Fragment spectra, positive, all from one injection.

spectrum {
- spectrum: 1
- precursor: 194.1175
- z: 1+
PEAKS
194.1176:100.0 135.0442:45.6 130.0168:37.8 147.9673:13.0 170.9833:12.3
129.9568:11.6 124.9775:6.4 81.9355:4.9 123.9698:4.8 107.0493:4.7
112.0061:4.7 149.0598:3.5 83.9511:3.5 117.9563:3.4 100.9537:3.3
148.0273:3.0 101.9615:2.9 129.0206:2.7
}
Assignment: Best ion formula, uncertain: C11H16NO2+. RT = 859 s

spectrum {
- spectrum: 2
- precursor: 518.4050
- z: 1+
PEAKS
313.2740:100.0(C19H37O3+) 483.3686:87.1(C28H51O6+ (loss of H2O + NH3)) 245.1387:38.2(C12H21O5+) 83.0858:31.1(C6H11+) 111.0805:24.4(C7H11O+)
189.1123:23.5(C9H17O4+) 157.0861:18.4(C8H13O3+) 139.0755:15.1(C8H11O2+) 95.0856:13.5(C7H11+) 213.1124:12.8(C11H17O4+)
175.0966:8.6(C8H15O4+) 81.0702:7.4(C6H9+) 109.1013:6.9(C8H13+) 85.1014:6.8(C6H13+)
}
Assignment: Best ion formula, uncertain: C28H56NO7+. RT = 703 s

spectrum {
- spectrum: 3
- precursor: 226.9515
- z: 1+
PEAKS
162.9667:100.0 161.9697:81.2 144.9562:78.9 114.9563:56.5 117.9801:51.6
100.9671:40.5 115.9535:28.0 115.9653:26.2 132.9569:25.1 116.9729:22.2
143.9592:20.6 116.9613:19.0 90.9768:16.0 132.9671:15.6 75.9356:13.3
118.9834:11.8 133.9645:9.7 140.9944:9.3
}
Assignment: Likely inorganic or metal-containing ion. Estimated probability 0.80. RT = 861 s

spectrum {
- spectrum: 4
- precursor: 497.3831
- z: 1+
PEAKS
497.3841:100.0(C29H53O6+ precursor) 125.0961:66.4(C8H13O+) 97.1013:48.4(C7H13+) 203.1278:39.6(C10H19O4+) 95.0858:23.3(C7H11+)
107.0856:20.7(C8H11+) 135.0806:16.9(C9H11O+) 81.0701:16.7(C6H9+) 83.0857:16.7(C6H11+) 109.1014:11.1(C8H13+)
153.0914:10.5(C9H13O2+) 85.1015:9.1(C6H13+) 93.0703:6.4(C7H9+) 157.1226:6.0(C9H17O2+) 239.2366:5.7(C16H31O+)
79.0548:5.4(C6H7+) 185.1179:5.1(C10H17O3+) 123.1167:4.7(C9H15+)
}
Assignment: Best ion formula, uncertain: C29H53O6+. RT = 714 s

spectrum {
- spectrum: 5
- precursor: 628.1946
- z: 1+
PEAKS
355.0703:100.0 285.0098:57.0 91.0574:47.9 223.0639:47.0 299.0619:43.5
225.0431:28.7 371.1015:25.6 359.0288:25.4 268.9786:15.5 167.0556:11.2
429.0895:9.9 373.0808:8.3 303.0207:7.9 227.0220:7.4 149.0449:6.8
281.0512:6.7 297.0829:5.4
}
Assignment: Likely siloxane background ion. Estimated probability 0.95. RT = 692 s

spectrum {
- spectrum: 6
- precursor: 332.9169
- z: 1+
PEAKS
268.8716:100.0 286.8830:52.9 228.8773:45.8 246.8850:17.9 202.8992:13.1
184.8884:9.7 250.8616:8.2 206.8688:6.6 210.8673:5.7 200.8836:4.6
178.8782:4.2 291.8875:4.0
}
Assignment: Likely inorganic or metal-containing ion. Estimated probability 0.80. RT = 861 s

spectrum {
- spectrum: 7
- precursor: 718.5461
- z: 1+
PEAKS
510.4882:100.0(C32H64NO3+) 266.2844:28.4(C18H36N+) 284.2950:27.3(C18H38NO+) 528.4987:23.4(C32H66NO4+ (loss of C7H10O6)) 244.2272:11.5(C14H30NO2+)
95.0856:7.6(C7H11+) 492.4775:6.6(C32H62NO2+) 81.0701:6.3(C6H9+) 254.2844:4.9(C17H36N+) 109.1014:4.8(C8H13+)
97.1012:4.0(C7H13+)
}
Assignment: Ion C39H76NO10+, likely [M+H]+ of C39H75NO10; structure open. Likely class: Sphingolipids. Estimated probability 0.93. RT = 767 s.
Ranked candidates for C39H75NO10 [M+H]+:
CCCCCCCCCCCCCCCC(O)C(COC1OC(C(=O)OC)C(O)C(O)C1O)NC(=O)C(O)CCCCCCCCCCCC, p=0.16
none of these, p=0.84

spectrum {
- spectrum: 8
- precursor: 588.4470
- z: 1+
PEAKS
313.2739:100.0(C19H37O3+) 553.4101:78.2(C32H57O7+ (loss of H2O + NH3)) 191.1069:48.1(C12H15O2+) 227.1280:44.8(C12H19O4+) 181.1225:43.8(C11H17O2+)
315.1803:34.8(C16H27O6+) 163.1120:30.9(C11H15O+) 283.1547:27.1(C15H23O5+) 209.1175:23.9(C12H17O3+) 539.3939:20.4(C31H55O7+ (loss of CH7NO))
111.0441:17.9(C6H7O2+) 109.1013:15.5(C8H13+) 81.0701:13.0(C6H9+) 95.0856:11.2(C7H11+) 153.1272:11.1(C10H17O+)
173.0970:9.3(C12H13O+) 135.1174:9.3(C10H15+) 149.0969:7.2(C10H13O+)
}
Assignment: [M+NH4]+ of C32H58O8; a weak lead is CCCCCCCCCCCC(=O)OCC(COC(=O)CCCCCCCCCCC)OC(=O)CCC(=O)OC or something close to it. Estimated probability 0.52. RT = 702 s

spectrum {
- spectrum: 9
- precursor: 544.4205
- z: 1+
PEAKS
277.2163:100.0(C18H29O2+) 309.2427:55.3(C19H33O3+) 133.1010:30.3(C10H13+) 253.1435:28.8(C14H21O4+) 81.0701:28.7(C6H9+)
291.2317:26.0(C19H31O2+) 203.1279:25.4(C10H19O4+) 107.0857:25.2(C8H11+) 109.1013:24.1(C8H13+) 313.2741:22.3(C19H37O3+)
95.0861:21.0(C7H11+) 125.0961:20.2(C8H13O+) 93.0698:20.2(C7H9+) 151.1121:19.7(C10H15O+) 323.2588:18.4(C20H35O3+)
161.1323:17.4(C12H17+) 97.1014:17.0(C7H13+) 509.3850:16.1(C30H53O6+ (loss of H2O + NH3))
}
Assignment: Best ion formula, uncertain: C30H58NO7+. Estimated probability 0.72. RT = 693 s

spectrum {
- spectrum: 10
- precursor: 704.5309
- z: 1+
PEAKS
510.4882:100.0(C32H64NO3+ (loss of C6H10O7)) 266.2844:25.4(C18H36N+) 284.2950:25.1(C18H38NO+) 528.4987:22.6(C32H66NO4+ (loss of C6H8O6)) 244.2272:11.8(C14H30NO2+)
492.4776:7.1(C32H62NO2+) 95.0856:6.5(C7H11+) 81.0701:5.2(C6H9+) 254.2842:4.6(C17H36N+) 109.1014:4.1(C8H13+)
}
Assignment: [M+H]+ of C38H73NO10; a weak lead is Alpha-Galactouronosylceramide II, CCCCCCCCCCCCCCCC(O)C(COC1OC(C(=O)O)C(O)C(O)C1O)NC(=O)C(O)CCCCCCCCCCCC or something close to it. Likely class: Sphingolipids. Estimated probability 0.53. RT = 860 s.
Ranked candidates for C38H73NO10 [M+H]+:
Alpha-Galactouronosylceramide II, CCCCCCCCCCCCCCCC(O)C(COC1OC(C(=O)O)C(O)C(O)C1O)NC(=O)C(O)CCCCCCCCCCCC, p=0.40
none of these, p=0.60

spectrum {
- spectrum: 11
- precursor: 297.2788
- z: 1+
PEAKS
247.2423:100.0(C18H31+ (loss of CH6O2)) 135.1168:90.1(C10H15+ (loss of C9H22O2)) 95.0856:79.4(C7H11+) 97.1012:77.3(C7H13+) 83.0857:77.0(C6H11+)
121.1012:76.9 81.0701:72.8(C6H9+) 149.1327:72.2(C11H17+ (loss of C8H20O2)) 265.2532:53.9(C18H33O+ (loss of CH4O)) 109.1013:49.8(C8H13+ (loss of C11H24O2))
107.0858:48.8(C8H11+ (loss of C11H26O2)) 93.0702:38.2(C7H9+) 97.0647:37.1(C6H9O+) 111.1170:35.3(C8H15+ (loss of C11H22O2)) 163.1482:33.1(C12H19+ (loss of C7H18O2))
85.1012:24.8(C6H13+) 191.1799:21.8 111.0804:21.7(C7H11O+ (loss of C12H26O))
}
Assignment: Ion C19H37O2+, likely [M+H]+ of C19H36O2; structure open. Likely class: Fatty Acyls. Estimated probability 0.84. RT = 732 s

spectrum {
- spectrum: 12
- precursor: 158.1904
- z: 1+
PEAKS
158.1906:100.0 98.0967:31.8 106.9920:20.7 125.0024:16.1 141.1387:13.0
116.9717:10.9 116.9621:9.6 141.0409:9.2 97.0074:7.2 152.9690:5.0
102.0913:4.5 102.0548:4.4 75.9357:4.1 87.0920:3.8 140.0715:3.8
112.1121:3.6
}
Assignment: Best ion formula, uncertain: C10H24N+. RT = 860 s

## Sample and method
Acquired on: Q Exactive
Study design: Dissolved organic matter samples were analysed by LC-MS/MS as part of an inter-laboratory comparison. Sample types appear to be A, M and mixtures of A with M at different proportions, with triplicate runs.
Preparation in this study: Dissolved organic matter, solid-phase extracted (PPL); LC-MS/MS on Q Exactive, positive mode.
Material: dissolved organic matter
Method: Q Exactive, positive mode, MS2
Study: DOM Interlab-LCMS Lab1
